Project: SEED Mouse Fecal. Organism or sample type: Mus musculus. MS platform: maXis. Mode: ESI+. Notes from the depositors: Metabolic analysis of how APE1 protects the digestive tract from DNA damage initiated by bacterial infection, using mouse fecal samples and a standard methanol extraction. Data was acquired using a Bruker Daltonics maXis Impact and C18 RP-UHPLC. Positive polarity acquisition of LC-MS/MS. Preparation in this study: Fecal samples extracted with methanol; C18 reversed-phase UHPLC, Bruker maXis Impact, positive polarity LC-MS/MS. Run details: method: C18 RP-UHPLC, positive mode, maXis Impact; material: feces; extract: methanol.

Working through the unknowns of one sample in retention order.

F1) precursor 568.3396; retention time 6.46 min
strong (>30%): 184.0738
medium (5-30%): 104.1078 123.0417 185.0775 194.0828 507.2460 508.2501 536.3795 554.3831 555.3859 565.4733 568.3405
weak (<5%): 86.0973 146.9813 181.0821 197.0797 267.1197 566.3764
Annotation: Probably LPC 22:6, C30H50NO7P, as [M+H]+. A better scan would help confirm this.
Peak assignments: 86.0973 C5H12N+; 104.1078 C5H14NO+; 184.0738 C5H15NO4P+; 194.0828 C10H12NO3+; 267.1197 C21H15+; 568.3405 C30H51NO7P+ (precursor)

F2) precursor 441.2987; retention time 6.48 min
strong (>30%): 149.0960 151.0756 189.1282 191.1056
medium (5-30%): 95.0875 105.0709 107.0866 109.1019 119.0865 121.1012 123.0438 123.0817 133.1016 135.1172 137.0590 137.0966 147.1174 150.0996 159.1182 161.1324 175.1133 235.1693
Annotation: Best ion formula, uncertain: C28H41O4+. A better scan would help confirm this.
Ranked candidates for C28H40O4 [M+H]+: 13'-carboxy-gamma-tocotrienol, CC(=CCCC(C)=CCCC1(C)CCc2cc(O)c(C)c(C)c2O1)CCC=C(C)C(=O)O: 0.16; COc1cc(C)c(O)c(CC=C(C)CC(=O)C=C(C)CCCC(C)C(=O)CC=C(C)C)c1: 0.05; COc1cc(C)c(O)c(CC=C(C)CC(O)C=C(C)CCC=C(C)C(=O)CC=C(C)C)c1: 0.04; COc1c(C)cc(O)cc1CC=C(C)CC(=O)CC1(C)CCCC1(C)C(=O)CC=C(C)C: 0.03; something else: 0.72
Peak assignments: 105.0709 C8H9+; 107.0866 C8H11+; 109.1019 C8H13+; 119.0865 C9H11+; 121.1012 C9H13+; 123.0438 C7H7O2+; 123.0817 C8H11O+; 133.1016 C10H13+; 135.1172 C10H15+; 137.0590 C8H9O2+; 137.0966 C9H13O+; 147.1174 C11H15+; 149.0960 C10H13O+; 151.0756 C9H11O2+; 159.1182 C12H15+; 161.1324 C12H17+; 175.1133 C12H15O+; 189.1282 C13H17O+; 235.1693 C15H23O2+

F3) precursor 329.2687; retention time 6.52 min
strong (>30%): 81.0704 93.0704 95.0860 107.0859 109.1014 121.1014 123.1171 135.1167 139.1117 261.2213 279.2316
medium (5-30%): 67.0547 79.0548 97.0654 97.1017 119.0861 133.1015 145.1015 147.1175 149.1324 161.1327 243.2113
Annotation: Tentatively the lipid FA 18:1;O2 methyl ester (C19H36O4, [M+H]+).
Peak assignments: 67.0547 C5H7+; 79.0548 C6H7+; 81.0704 C6H9+; 93.0704 C7H9+; 95.0860 C7H11+; 97.0654 C6H9O+; 97.1017 C7H13+; 107.0859 C8H11+; 109.1014 C8H13+; 119.0861 C9H11+; 121.1014 C9H13+; 123.1171 C9H15+; 133.1015 C10H13+; 135.1167 C10H15+; 139.1117 C9H15O+; 145.1015 C11H13+; 147.1175 C11H15+; 149.1324 C11H17+; 161.1327 C12H17+; 243.2113 C18H27+ (loss of CH10O4); 261.2213 C18H29O+ (loss of CH8O3); 279.2316 C18H31O2+ (loss of CH6O2)

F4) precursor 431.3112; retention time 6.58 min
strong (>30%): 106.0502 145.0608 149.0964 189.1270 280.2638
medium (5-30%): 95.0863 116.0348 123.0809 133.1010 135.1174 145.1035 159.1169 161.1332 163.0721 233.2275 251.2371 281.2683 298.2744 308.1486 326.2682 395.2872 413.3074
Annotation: [M+H]+ of C22H42N2O6; a weak lead is N-3-hydroxy-13-methyl-hexadecanoyl glycyl-serine, CC(C)CCCCCCCCCCCC(O)CC(=O)NCC(=O)NC(CO)C(=O)O or something close to it.
Ranked candidates for C22H42N2O6 [M+H]+: N-3-hydroxy-13-methyl-hexadecanoyl glycyl-serine, CC(C)CCCCCCCCCCCC(O)CC(=O)NCC(=O)NC(CO)C(=O)O: 0.60; CCCCCCCCCCCCCCC(O)CC(=O)NCC(=O)NC(CO)C(=O)O (in silico): 0.04; something else: 0.36
Peak assignments: 95.0863 C7H11+; 106.0502 C3H8NO3+; 116.0348 C4H6NO3+; 123.0809 C8H11O+; 133.1010 C10H13+; 135.1174 C10H15+; 145.0608 C5H9N2O3+; 149.0964 C10H13O+; 159.1169 C12H15+; 161.1332 C12H17+; 163.0721 C5H11N2O4+; 189.1270 C13H17O+; 233.2275 C17H29+; 251.2371 C17H31O+; 280.2638 C18H34NO+; 298.2744 C18H36NO2+; 326.2682 C19H36NO3+

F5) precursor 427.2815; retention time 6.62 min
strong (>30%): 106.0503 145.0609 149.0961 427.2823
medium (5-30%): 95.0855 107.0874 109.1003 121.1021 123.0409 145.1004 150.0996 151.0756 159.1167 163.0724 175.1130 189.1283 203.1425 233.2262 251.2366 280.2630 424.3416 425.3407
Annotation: [M+Na]+ of C25H40O4; probably methyl (3alpha)-3-hydroxy-12-oxocholan-24-oate, COC(=O)CCC(C)C1CCC2C3CCC4CC(O)CCC4(C)C3CC(=O)C12C or a near isomer. Likely class: Steroids and steroid derivatives. Another ion of the same compound would help confirm this.
Peak assignments: 95.0855 C7H11+; 121.1021 C9H13+; 123.0409 C5H8NaO2+; 149.0961 C10H13O+; 151.0756 C9H11O2+; 159.1167 C12H15+; 163.0724 C8H12NaO2+; 175.1130 C12H15O+; 189.1283 C13H17O+; 427.2823 C25H40NaO4+ (precursor)

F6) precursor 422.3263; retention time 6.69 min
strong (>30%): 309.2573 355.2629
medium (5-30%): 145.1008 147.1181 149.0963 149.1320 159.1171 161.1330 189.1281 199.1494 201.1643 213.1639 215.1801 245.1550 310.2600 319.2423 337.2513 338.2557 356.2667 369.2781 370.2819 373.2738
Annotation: [M+NH4]+ of C25H40O4; probably methyl (3alpha)-3-hydroxy-12-oxocholan-24-oate, COC(=O)CCC(C)C1CCC2C3CCC4CC(O)CCC4(C)C3CC(=O)C12C or a near isomer.
Ranked candidates for C25H40O4 [M+NH4]+: methyl (3alpha)-3-hydroxy-12-oxocholan-24-oate, COC(=O)CCC(C)C1CCC2C3CCC4CC(O)CCC4(C)C3CC(=O)C12C: 0.35; COC1CCC2(C)C(CCC3C2CC(=O)C2(C)C(C(C)CCC(=O)O)CCC32)C1: 0.09; COC(=O)CCC(C)C1CCC2C3CCC4CCCCC4(C)C3C(O)C(=O)C12C: 0.03; something else: 0.53
Peak assignments: 145.1008 C11H13+; 147.1181 C11H15+; 149.0963 C10H13O+; 149.1320 C11H17+; 159.1171 C12H15+; 161.1330 C12H17+; 189.1281 C13H17O+; 199.1494 C15H19+; 201.1643 C15H21+; 213.1639 C16H21+; 215.1801 C16H23+; 309.2573 C23H33+; 319.2423 C24H31+; 337.2513 C24H33O+ (loss of CH11NO3); 355.2629 C24H35O2+ (loss of CH9NO2); 369.2781 C25H37O2+ (loss of 2 H2O + NH3); 373.2738 C24H37O3+ (loss of CH7NO)

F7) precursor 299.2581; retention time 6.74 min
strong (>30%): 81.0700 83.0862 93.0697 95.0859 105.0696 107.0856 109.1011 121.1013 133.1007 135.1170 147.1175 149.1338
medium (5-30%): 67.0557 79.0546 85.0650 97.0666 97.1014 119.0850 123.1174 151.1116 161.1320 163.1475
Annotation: Tentatively the lipid FA 18:1;O (C18H34O3, [M+H]+).
Peak assignments: 79.0546 C6H7+; 81.0700 C6H9+; 83.0862 C6H11+; 85.0650 C5H9O+; 93.0697 C7H9+; 95.0859 C7H11+; 97.1014 C7H13+; 105.0696 C8H9+; 107.0856 C8H11+; 109.1011 C8H13+; 119.0850 C9H11+; 121.1013 C9H13+; 123.1174 C9H15+; 133.1007 C10H13+; 135.1170 C10H15+; 147.1175 C11H15+; 149.1338 C11H17+; 151.1116 C10H15O+; 161.1320 C12H17+; 163.1475 C12H19+

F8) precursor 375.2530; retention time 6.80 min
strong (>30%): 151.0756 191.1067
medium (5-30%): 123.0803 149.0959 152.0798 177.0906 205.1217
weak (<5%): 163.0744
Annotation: [M+H]+ of C23H34O4; best candidate, uncertain: CC(=CCCC1(C)CCc2cc(O)c(C)c(C)c2O1)CCCC(C)C(=O)O.
Ranked candidates for C23H34O4 [M+H]+: CC(=CCCC1(C)CCc2cc(O)c(C)c(C)c2O1)CCCC(C)C(=O)O: 0.58; something else: 0.42
Peak assignments: 123.0803 C8H11O+; 149.0959 C10H13O+; 151.0756 C9H11O2+; 177.0906 C11H13O2+; 191.1067 C12H15O2+; 205.1217 C13H17O2+

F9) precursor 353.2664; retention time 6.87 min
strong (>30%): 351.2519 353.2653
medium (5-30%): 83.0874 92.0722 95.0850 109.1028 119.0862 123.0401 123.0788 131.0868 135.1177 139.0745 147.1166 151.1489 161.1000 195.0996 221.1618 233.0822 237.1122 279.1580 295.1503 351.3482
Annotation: Fragments with one fitting formula: 151.1489 C11H19+, 135.1177 C10H15+, 131.0868 C10H11+, 119.0862 C9H11+. No confident formula. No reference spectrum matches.

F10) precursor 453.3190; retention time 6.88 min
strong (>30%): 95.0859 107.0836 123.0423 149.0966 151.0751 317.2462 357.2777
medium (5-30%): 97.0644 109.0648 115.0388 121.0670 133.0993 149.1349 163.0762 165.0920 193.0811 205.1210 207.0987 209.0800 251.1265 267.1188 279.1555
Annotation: Best ion formula, uncertain: C24H46NaO6+. A better scan would help confirm this.
Ranked candidates for C24H46O6 [M+Na]+: Sorbitan stearate, CCCCCCCCCCCCCCCCCC(=O)OCC(O)C1OCC(O)C1O: 0.20; something else: 0.80
Peak assignments: 95.0859 C7H11+; 97.0644 C6H9O+; 109.0648 C7H9O+; 115.0388 C5H7O3+; 123.0423 C5H8NaO2+; 149.0966 C10H13O+; 151.0751 C9H11O2+; 163.0762 C10H11O2+; 165.0920 C10H13O2+; 205.1210 C11H18NaO2+; 207.0987 C10H16NaO3+; 251.1265 C12H20NaO4+; 317.2462 C19H34NaO2+

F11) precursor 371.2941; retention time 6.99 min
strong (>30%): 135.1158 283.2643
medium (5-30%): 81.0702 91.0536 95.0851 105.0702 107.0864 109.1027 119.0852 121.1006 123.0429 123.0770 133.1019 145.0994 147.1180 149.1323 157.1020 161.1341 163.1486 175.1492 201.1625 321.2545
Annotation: Composition C25H39O2+; not identified further.
Ranked candidates: COC(=O)CCC(C)C1CCC2C3CCC4C=CCCC4(C)C3CC(O)C12C as [M+H-H2O]+: 0.20; BIDD:PXR0105, COC(=O)CCC(C)C1CCC2C3CCC4CC(=O)CCC4(C)C3CCC12C as [M+H-H2O]+: 0.09; COC(=O)CCC(C)C1CCC2C3CCC4C=CCCC4(C)C3C=CC12C as [M+H]+: 0.05; COC1CC2C(CCC3CC(O)CCC32C)C2CCC(C(C)CCC(=O)O)C12C as [M+H-2H2O]+: 0.04; COC1CCC2(C)C(C1)CC(O)C1C2CCC2(C)C(C(C)CCC(=O)O)CCC12 as [M+H-2H2O]+: 0.04; something else: 0.58
Peak assignments: 81.0702 C6H9+; 91.0536 C7H7+; 95.0851 C7H11+; 105.0702 C8H9+; 107.0864 C8H11+; 109.1027 C8H13+; 119.0852 C9H11+; 121.1006 C9H13+; 133.1019 C10H13+; 147.1180 C11H15+; 149.1323 C11H17+; 157.1020 C12H13+; 161.1341 C12H17+; 163.1486 C12H19+; 175.1492 C13H19+; 283.2643 C18H35O2+ (loss of C7H4)

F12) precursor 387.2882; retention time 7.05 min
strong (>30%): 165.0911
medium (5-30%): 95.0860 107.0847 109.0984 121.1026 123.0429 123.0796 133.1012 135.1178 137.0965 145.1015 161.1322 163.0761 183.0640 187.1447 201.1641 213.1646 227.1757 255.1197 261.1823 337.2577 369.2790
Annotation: Best ion formula, uncertain: C25H39O3+. A better scan would help confirm this.
Peak assignments: 95.0860 C7H11+; 121.1026 C9H13+; 133.1012 C10H13+; 135.1178 C10H15+; 137.0965 C9H13O+; 145.1015 C11H13+; 161.1322 C12H17+; 163.0761 C10H11O2+; 165.0911 C10H13O2+; 201.1641 C15H21+; 213.1646 C16H21+; 369.2790 C25H37O2+ (loss of H2O)

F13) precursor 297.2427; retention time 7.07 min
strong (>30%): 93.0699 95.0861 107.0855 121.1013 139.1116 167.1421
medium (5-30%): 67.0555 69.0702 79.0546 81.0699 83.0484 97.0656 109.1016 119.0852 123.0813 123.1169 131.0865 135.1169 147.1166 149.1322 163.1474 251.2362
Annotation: Composition C18H33O3+; not identified further. A better scan would help confirm this.
Peak assignments: 67.0555 C5H7+; 69.0702 C5H9+; 79.0546 C6H7+; 81.0699 C6H9+; 83.0484 C5H7O+; 93.0699 C7H9+; 95.0861 C7H11+; 97.0656 C6H9O+; 107.0855 C8H11+; 109.1016 C8H13+; 119.0852 C9H11+; 121.1013 C9H13+; 123.0813 C8H11O+; 123.1169 C9H15+; 131.0865 C10H11+; 135.1169 C10H15+; 139.1116 C9H15O+; 147.1166 C11H15+; 149.1322 C11H17+; 251.2362 C17H31O+ (loss of CH2O2)

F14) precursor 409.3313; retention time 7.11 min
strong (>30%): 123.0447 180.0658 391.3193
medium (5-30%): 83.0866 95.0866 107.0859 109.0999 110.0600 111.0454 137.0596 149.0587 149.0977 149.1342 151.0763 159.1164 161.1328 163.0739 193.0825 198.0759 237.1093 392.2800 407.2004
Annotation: Best ion formula, uncertain: C25H45O4+.
Ranked candidates for C25H44O4 [M+H]+: 3-(5,5-diheptoxypentyl)benzene-1,2-diol, CCCCCCCOC(CCCCc1cccc(O)c1O)OCCCCCCC: 0.09; 3-(3,3-dioctoxypropyl)benzene-1,2-diol, CCCCCCCCOC(CCc1cccc(O)c1O)OCCCCCCCC: 0.04; something else: 0.87
Peak assignments: 83.0866 C6H11+; 95.0866 C7H11+; 107.0859 C8H11+; 111.0454 C6H7O2+; 123.0447 C7H7O2+; 137.0596 C8H9O2+; 149.0977 C10H13O+; 149.1342 C11H17+; 151.0763 C9H11O2+; 159.1164 C12H15+; 161.1328 C12H17+; 391.3193 C25H43O3+ (loss of H2O)

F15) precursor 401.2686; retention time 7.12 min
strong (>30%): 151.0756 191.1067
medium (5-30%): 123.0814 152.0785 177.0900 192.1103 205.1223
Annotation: [M+H]+ of C25H36O4; best candidate, uncertain: 11'-carboxy-gamma-tocotrienol, CC(=CCCC1(C)CCc2cc(O)c(C)c(C)c2O1)CCC=C(C)CCC(=O)O. Likely class: Prenol lipids.
Ranked candidates for C25H36O4 [M+H]+: 11'-carboxy-gamma-tocotrienol, CC(=CCCC1(C)CCc2cc(O)c(C)c(C)c2O1)CCC=C(C)CCC(=O)O: 0.56; something else: 0.44
Peak assignments: 123.0814 C8H11O+; 151.0756 C9H11O2+; 191.1067 C12H15O2+; 205.1223 C13H17O2+

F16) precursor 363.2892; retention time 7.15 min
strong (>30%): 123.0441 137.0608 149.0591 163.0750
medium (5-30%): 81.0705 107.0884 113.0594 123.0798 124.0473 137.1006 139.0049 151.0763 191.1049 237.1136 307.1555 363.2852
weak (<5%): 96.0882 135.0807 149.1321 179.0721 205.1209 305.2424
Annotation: Composition C23H39O3+; not identified further. A better scan would help confirm this.
Peak assignments: 81.0705 C6H9+; 113.0594 C6H9O2+; 123.0441 C7H7O2+; 123.0798 C8H11O+; 135.0807 C9H11O+; 137.0608 C8H9O2+; 149.0591 C9H9O2+; 149.1321 C11H17+; 151.0763 C9H11O2+; 163.0750 C10H11O2+; 179.0721 C10H11O3+

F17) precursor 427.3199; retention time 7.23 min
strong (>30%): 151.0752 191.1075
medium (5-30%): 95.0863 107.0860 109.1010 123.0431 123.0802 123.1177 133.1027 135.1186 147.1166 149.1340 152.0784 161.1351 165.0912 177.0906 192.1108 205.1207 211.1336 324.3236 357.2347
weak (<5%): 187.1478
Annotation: Composition C28H43O3+; not identified further. A better scan would help confirm this.
Peak assignments: 95.0863 C7H11+; 107.0860 C8H11+; 109.1010 C8H13+; 123.0802 C8H11O+; 123.1177 C9H15+; 133.1027 C10H13+; 147.1166 C11H15+; 149.1340 C11H17+; 151.0752 C9H11O2+; 165.0912 C10H13O2+; 177.0906 C11H13O2+; 187.1478 C14H19+; 191.1075 C12H15O2+; 211.1336 C12H19O3+

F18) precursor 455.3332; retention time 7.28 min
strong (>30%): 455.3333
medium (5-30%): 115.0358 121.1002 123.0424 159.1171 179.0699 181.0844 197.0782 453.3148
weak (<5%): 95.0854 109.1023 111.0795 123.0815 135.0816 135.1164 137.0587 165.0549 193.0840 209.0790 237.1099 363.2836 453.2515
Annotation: Best ion formula, uncertain: C24H48NaO6+. A better scan would help confirm this.
Peak assignments: 95.0854 C7H11+; 109.1023 C8H13+; 111.0795 C5H12NaO+; 123.0424 C5H8NaO2+; 123.0815 C8H11O+; 135.0816 C9H11O+; 135.1164 C10H15+; 137.0587 C6H10NaO2+; 159.1171 C12H15+; 181.0844 C8H14NaO3+; 197.0782 C8H14NaO4+; 455.3333 C24H48NaO6+ (precursor)

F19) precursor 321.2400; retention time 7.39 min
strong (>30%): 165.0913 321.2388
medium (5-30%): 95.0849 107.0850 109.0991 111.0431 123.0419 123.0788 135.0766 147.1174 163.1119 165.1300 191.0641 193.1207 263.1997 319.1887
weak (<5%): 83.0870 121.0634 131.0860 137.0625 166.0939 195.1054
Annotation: Best ion formula, uncertain: C18H34NaO3+.

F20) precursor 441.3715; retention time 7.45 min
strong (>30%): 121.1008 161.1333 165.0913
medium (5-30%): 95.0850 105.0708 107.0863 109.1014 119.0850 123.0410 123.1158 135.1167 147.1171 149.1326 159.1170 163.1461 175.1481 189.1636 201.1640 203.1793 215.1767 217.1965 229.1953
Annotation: Composition C30H49O2+; not identified further. A better scan would help confirm this.
Peak assignments: 95.0850 C7H11+; 105.0708 C8H9+; 107.0863 C8H11+; 109.1014 C8H13+; 119.0850 C9H11+; 121.1008 C9H13+; 135.1167 C10H15+; 147.1171 C11H15+; 149.1326 C11H17+; 159.1170 C12H15+; 161.1333 C12H17+; 165.0913 C10H13O2+; 175.1481 C13H19+; 189.1636 C14H21+; 201.1640 C15H21+; 203.1793 C15H23+; 217.1965 C16H25+; 229.1953 C17H25+

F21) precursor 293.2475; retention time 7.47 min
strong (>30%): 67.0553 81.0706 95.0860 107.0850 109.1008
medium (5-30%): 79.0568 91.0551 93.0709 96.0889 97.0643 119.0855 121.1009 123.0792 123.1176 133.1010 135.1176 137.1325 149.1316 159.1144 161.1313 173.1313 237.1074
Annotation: Tentatively the lipid FA 18:3 methyl ester (C19H32O2, [M+H]+).
Peak assignments: 67.0553 C5H7+; 81.0706 C6H9+; 91.0551 C7H7+; 93.0709 C7H9+; 95.0860 C7H11+; 97.0643 C6H9O+; 107.0850 C8H11+; 109.1008 C8H13+; 119.0855 C9H11+; 121.1009 C9H13+; 123.1176 C9H15+; 133.1010 C10H13+; 135.1176 C10H15+; 137.1325 C10H17+

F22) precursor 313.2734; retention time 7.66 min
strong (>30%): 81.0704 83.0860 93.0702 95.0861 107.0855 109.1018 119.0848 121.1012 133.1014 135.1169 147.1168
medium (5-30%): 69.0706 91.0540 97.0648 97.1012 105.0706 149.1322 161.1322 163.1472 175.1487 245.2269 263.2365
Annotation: Best ion formula, uncertain: C19H37O3+.
Peak assignments: 69.0706 C5H9+; 81.0704 C6H9+; 83.0860 C6H11+; 91.0540 C7H7+; 93.0702 C7H9+; 95.0861 C7H11+; 97.0648 C6H9O+; 97.1012 C7H13+; 105.0706 C8H9+; 107.0855 C8H11+; 109.1018 C8H13+; 119.0848 C9H11+; 121.1012 C9H13+; 133.1014 C10H13+; 135.1169 C10H15+; 147.1168 C11H15+; 149.1322 C11H17+; 161.1322 C12H17+; 245.2269 C18H29+ (loss of CH8O3); 263.2365 C18H31O+ (loss of CH6O2)
